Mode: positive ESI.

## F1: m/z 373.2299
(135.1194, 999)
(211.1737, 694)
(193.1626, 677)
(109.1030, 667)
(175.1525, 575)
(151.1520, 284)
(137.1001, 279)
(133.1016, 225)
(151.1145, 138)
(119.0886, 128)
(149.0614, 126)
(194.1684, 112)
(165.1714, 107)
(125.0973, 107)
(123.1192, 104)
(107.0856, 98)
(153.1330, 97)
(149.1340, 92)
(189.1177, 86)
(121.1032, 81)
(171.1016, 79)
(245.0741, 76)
Low-mass fragments fit 149.1340 C11H17+, 121.1032 C9H13+, 109.1030 C8H13+. It comes off at 3.6 min.

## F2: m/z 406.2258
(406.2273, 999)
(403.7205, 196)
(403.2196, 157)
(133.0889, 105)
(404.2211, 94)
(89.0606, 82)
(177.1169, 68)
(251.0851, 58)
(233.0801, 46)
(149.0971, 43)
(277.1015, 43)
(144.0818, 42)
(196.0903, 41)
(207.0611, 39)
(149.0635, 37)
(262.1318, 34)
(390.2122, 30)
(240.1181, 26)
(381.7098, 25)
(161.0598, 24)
Best ion formula, uncertain: C22H32NO6+. The call may need more than this one scan. It comes off at 3.7 min.

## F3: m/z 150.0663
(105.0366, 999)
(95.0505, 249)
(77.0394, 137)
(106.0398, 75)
Ion C7H8N3O+, likely [M+H]+ of C7H7N3O; structure open. Much of the strong signal is not assigned to this ion. It comes off at 3.7 min.

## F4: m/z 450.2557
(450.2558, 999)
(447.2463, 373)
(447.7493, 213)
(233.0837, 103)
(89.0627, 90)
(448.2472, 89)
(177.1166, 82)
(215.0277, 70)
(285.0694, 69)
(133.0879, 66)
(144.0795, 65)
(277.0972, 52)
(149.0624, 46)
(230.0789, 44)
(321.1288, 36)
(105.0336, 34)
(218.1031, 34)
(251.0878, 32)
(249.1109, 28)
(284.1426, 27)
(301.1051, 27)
Best ion formula, uncertain: C21H37N3NaO6+. This ion alone may not settle the call. It comes off at 3.8 min.

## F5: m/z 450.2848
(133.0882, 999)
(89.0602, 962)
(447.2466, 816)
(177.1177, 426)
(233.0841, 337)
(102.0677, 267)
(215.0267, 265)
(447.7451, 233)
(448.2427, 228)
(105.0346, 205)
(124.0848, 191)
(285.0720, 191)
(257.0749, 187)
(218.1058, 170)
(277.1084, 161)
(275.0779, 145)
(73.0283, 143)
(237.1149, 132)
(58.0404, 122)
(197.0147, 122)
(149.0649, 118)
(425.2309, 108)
Low-mass fragments fit 89.0602 C4H9O2+, 73.0283 C3H5O2+. Commonly read as 89.0602 (polyethylene glycol unit), though other structures fit. It comes off at 3.8 min.

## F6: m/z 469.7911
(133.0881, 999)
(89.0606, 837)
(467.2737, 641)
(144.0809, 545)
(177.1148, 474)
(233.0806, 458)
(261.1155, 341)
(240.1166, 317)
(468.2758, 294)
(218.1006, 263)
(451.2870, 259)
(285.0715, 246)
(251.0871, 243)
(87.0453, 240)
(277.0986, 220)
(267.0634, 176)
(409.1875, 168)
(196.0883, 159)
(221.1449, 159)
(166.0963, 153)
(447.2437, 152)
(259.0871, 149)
Low-mass fragments fit 89.0606 C4H9O2+, 87.0453 C4H7O2+. Commonly read as 89.0606 (polyethylene glycol unit), though other structures fit. It comes off at 3.8 min.

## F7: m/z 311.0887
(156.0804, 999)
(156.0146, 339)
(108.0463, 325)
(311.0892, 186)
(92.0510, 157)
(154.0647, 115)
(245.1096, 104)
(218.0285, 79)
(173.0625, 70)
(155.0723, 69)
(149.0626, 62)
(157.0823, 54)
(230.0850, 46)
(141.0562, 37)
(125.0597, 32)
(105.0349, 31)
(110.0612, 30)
Formula candidates: C14H19N2O2S2+ 0.25. It comes off at 3.9 min.

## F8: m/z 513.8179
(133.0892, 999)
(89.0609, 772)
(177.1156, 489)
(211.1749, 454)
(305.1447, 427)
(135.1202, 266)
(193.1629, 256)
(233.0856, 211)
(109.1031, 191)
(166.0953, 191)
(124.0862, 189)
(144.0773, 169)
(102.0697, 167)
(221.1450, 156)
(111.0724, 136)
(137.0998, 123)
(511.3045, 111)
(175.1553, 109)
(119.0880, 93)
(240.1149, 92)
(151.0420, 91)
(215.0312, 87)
Low-mass fragments fit 109.1031 C8H13+, 89.0609 C4H9O2+. Commonly read as 89.0609 (polyethylene glycol unit), though other structures fit. It comes off at 3.9 min.

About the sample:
Sample origin: Homo sapiens
Instrument: maXis
Preparation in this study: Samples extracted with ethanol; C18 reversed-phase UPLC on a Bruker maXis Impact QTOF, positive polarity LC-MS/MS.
Method: C18 RP-UPLC maXis Impact positive mode
Material: skin swab
Clinical group: healthy late preterm infant
Tags: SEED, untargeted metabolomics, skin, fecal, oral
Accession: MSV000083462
